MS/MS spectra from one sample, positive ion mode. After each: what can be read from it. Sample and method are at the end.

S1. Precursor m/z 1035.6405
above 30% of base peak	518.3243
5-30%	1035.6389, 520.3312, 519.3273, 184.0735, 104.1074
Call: Ion formula probably C52H97N2O14P2+. Likely class: Glycerophospholipids. Estimated probability 0.76. Retention 6.5 min.
Peak formulas, by exact mass: 1035.6389 C52H97N2O14P2+ precursor; 184.0735 C5H15NO4P+; 104.1074 C5H14NO+

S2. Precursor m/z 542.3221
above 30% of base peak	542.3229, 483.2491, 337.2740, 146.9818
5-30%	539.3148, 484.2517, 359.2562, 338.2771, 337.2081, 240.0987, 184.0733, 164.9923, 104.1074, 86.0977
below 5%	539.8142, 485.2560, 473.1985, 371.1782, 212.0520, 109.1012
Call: C26H50NNaO7P+; most likely C26H50NO7P as [M+Na]+. No structure assigned. Likely class: Glycerophospholipids. Estimated probability 0.99. Retention 6.7 min.
Peak formulas, by exact mass: 542.3229 C26H50NNaO7P+ precursor; 483.2491 C23H41NaO7P+ loss of C3H9N; 337.2740 C21H37O3+; 164.9923 C2H7NaO5P+; 146.9818 C2H5NaO4P+; 104.1074 C5H14NO+

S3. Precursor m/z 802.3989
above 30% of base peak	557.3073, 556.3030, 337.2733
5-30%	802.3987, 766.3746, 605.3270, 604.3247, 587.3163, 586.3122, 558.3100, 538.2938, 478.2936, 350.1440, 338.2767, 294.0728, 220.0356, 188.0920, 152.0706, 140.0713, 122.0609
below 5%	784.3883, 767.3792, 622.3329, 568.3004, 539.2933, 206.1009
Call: By mass alone: 140.0713 C7H10NO2+, 122.0609 C7H8NO+. No formula scored well. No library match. Retention 6.5 min.

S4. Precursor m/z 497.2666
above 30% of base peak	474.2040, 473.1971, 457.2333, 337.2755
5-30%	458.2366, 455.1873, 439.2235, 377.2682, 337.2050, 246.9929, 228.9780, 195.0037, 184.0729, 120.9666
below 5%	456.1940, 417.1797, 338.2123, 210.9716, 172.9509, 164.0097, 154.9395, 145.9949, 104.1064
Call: Ion formula probably C24H43NaO7P+. Another ion of the same compound would help confirm this. Estimated probability 0.74. Retention 6.8 min.
Peak formulas, by exact mass: 337.2755 C21H37O3+ loss of C3H6NaO4P; 195.0037 C3H9NaO6P+

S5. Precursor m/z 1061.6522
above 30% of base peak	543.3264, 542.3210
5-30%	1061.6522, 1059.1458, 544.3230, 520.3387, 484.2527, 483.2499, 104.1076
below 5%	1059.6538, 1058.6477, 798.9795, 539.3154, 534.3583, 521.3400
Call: Ion formula probably C52H100N2NaO14P2+. Much of the strong signal is not assigned to this ion. Retention 6.9 min.

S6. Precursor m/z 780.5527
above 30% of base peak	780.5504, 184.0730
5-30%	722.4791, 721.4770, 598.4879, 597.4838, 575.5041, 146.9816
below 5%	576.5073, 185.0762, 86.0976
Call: Ion formula probably C42H80NNaO8P+. Estimated probability 0.62. Retention 10.3 min.
Peak formulas, by exact mass: 780.5504 C42H80NNaO8P+ precursor; 721.4770 C39H71NaO8P+ loss of C3H9N; 146.9816 C2H5NaO4P+

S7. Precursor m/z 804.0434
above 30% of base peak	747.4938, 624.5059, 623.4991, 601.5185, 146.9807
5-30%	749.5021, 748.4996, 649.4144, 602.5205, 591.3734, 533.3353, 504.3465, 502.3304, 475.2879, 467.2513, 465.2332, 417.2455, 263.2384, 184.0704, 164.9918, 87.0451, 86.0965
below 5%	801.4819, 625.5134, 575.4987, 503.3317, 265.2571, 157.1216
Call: By mass alone: 87.0451 C4H7O2+, 86.0965 C5H12N+. No formula scored well. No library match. Retention 10.6 min.

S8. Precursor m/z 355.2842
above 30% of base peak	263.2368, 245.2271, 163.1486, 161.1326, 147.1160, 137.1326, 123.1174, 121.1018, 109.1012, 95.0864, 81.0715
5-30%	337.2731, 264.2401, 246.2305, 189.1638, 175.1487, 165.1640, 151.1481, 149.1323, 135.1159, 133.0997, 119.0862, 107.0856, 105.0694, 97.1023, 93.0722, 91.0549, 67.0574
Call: C21H39O4+; most likely C21H38O4 as [M+H]+. No structure assigned. Estimated probability 0.95. Retention 7.2 min.
Peak formulas, by exact mass: 337.2731 C21H37O3+ loss of H2O; 263.2368 C18H31O+ loss of C3H8O3; 245.2271 C18H29+ loss of C3H10O4; 189.1638 C14H21+ loss of C7H18O4; 175.1487 C13H19+ loss of C8H20O4; 165.1640 C12H21+ loss of C9H18O4; 163.1486 C12H19+ loss of C9H20O4; 161.1326 C12H17+ loss of C9H22O4; 151.1481 C11H19+; 149.1323 C11H17+; 147.1160 C11H15+; 137.1326 C10H17+; 135.1159 C10H15+; 123.1174 C9H15+; 121.1018 C9H13+; 119.0862 C9H11+; 109.1012 C8H13+; 107.0856 C8H11+; 105.0694 C8H9+; 97.1023 C7H13+; 95.0864 C7H11+; 91.0549 C7H7+

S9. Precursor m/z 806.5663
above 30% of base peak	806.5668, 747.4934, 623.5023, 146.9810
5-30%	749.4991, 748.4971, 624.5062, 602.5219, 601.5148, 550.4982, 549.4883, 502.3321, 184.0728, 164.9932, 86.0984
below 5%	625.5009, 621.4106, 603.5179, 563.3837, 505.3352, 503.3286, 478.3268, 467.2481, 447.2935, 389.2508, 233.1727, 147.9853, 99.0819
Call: Ion formula probably C44H82NNaO8P+. Estimated probability 0.74. Retention 10.4 min.
Peak formulas, by exact mass: 806.5668 C44H82NNaO8P+ precursor; 747.4934 C41H73NaO8P+ loss of C3H9N; 624.5062 C35H72NNaO4P+ loss of C9H10O4; 164.9932 C2H7NaO5P+; 146.9810 C2H5NaO4P+

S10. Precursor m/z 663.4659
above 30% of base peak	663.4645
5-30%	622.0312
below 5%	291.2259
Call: Ion formula probably C33H68NaO11+. Another ion of the same compound would help confirm this. Retention 8.1 min.

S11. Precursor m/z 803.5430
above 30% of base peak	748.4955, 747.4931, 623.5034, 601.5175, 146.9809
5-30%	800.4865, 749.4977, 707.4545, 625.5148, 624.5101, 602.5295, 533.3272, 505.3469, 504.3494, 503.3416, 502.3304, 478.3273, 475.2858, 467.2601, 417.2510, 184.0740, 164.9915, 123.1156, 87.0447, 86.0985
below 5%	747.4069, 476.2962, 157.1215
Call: Ion formula probably C48H76NaO8+. The call may need more than this one scan. Retention 10.7 min.

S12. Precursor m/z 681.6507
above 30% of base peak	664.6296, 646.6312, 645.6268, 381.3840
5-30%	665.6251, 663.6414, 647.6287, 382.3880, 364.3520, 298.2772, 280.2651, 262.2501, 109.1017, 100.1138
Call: Mass differences fit H2O to 663.6414. By mass alone: 109.1017 C8H13+. No formula scored well. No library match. Retention 9.7 min.

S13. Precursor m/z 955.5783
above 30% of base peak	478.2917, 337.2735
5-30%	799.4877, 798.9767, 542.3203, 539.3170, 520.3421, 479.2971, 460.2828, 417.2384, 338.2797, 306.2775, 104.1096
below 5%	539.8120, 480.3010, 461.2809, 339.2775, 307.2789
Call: Ion formula probably C46H89N2O14P2+. Estimated probability 0.82. Retention 6.8 min.
Peak formulas, by exact mass: 478.2917 C23H45NO7P+; 337.2735 C21H37O3+; 306.2775 C20H36NO+

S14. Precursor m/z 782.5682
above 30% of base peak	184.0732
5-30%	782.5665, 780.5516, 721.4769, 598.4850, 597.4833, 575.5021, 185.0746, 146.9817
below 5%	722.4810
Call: Ion formula probably C44H81NO8P+. Estimated probability 0.70. Retention 10.3 min.
Peak formulas, by exact mass: 782.5665 C44H81NO8P+ precursor; 597.4833 C32H70O7P+ loss of C12H11NO; 575.5021 C37H67O4+; 184.0732 C5H15NO4P+

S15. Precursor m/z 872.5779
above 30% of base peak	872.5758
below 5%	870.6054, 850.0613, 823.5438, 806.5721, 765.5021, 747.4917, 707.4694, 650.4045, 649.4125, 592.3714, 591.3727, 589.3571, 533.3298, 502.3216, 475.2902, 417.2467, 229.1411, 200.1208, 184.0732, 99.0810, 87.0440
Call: By mass alone: 99.0810 C6H11O+, 87.0440 C4H7O2+. No formula scored well. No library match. Retention 10.9 min.

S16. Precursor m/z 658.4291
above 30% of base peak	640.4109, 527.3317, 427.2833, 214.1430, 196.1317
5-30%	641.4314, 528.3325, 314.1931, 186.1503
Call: Ion formula probably C33H60N3O10+. Estimated probability 0.71. Retention 7.9 min.
Possible structures for C33H59N3O10 [M+H]+ (probability): CC(C)C(O)C(=O)N(C)C(C(=O)OC(C(=O)N(C)C(C(=O)OC(C(=O)N(C)C(C(=O)O)C(C)C)C(C)C)C(C)C)C(C)C)C(C)C (in silico), p=0.20; something else, p=0.80
Peak formulas, by exact mass: 528.3325 C31H46NO6+ loss of C2H14N2O4; 527.3317 C27H47N2O8+ loss of C6H13NO2; 427.2833 C22H39N2O6+; 314.1931 C11H28N3O7+; 214.1430 C11H20NO3+; 186.1503 C10H20NO2+

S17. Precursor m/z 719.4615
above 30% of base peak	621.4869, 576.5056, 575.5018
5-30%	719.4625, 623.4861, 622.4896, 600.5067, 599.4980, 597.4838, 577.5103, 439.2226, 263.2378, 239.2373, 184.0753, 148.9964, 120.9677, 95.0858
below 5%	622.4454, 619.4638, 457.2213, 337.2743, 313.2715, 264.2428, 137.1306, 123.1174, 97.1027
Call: Ion formula probably C39H69NaO8P+. Estimated probability 0.64. Retention 10.2 min.
Peak formulas, by exact mass: 719.4625 C39H69NaO8P+ precursor; 622.4896 C39H67NaO4+•; 621.4869 C39H66NaO4+ loss of H3PO4; 599.4980 C37H68NaO4+ loss of C2HO4P; 597.4838 C37H66NaO4+ loss of C2H3O4P; 263.2378 C18H31O+; 239.2373 C16H31O+; 148.9964 C2H7NaO4P+; 123.1174 C9H15+; 120.9677 C2H2O4P+; 95.0858 C7H11+

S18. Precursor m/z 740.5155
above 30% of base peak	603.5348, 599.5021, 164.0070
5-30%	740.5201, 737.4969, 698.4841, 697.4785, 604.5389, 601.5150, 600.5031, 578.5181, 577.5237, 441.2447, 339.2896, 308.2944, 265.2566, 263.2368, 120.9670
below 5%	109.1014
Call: Tentatively the lipid PE 34:1 (C39H76NO8P, [M+Na]+). Another ion of the same compound would help confirm this. Estimated probability 0.55. Retention 10.7 min.
Peak formulas, by exact mass: 740.5201 C39H76NNaO8P+ precursor; 697.4785 C37H71NaO8P+ loss of C2H5N; 603.5348 C37H72NaO4+ loss of C2H4NO4P; 601.5150 C37H70NaO4+ loss of C2H6NO4P; 599.5021 C37H68NaO4+ loss of C2H8NO4P; 339.2896 C21H39O3+; 263.2368 C18H31O+

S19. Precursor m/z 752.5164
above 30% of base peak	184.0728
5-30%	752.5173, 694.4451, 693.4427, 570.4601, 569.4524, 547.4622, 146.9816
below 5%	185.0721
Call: Mass differences fit C3H9N to 693.4427. Candidate ion formulas, none certain: C40H76NNaO8P+, score 0.26. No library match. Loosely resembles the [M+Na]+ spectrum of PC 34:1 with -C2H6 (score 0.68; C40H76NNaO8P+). Retention 9.0 min.

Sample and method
Source given for the study: food metagenome
Mass spectrometer: maXis
Preparation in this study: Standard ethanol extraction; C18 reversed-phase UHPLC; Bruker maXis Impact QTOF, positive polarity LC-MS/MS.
Material: durum wheat
Method: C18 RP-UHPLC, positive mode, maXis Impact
Extract: ethanol
Title: GFOP - Food - Plate11 grain nut
Tags: Global FoodOmics, GFOP, food, grain, nut, metabolome
Accession: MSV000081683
